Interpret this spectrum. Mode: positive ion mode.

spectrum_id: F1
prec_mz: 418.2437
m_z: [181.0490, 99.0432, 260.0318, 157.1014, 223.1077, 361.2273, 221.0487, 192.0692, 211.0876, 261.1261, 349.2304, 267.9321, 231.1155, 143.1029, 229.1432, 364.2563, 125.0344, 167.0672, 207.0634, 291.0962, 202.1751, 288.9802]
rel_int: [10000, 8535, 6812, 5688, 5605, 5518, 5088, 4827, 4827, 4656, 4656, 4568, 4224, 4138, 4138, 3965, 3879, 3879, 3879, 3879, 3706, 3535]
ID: Ion formula probably C20H36NO8+. This ion alone may not settle the call. Some main peaks are unassigned, so the spectrum may be mixed. RT = 4.1 min

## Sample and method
Source: Homo sapiens
Acquired on: maXis
Sample: treatment: no beauty products; clinical group: healthy; method: C18 positive ESI, maXis Q-TOF; material: skin swab, Arm; time: week 1.5
Project: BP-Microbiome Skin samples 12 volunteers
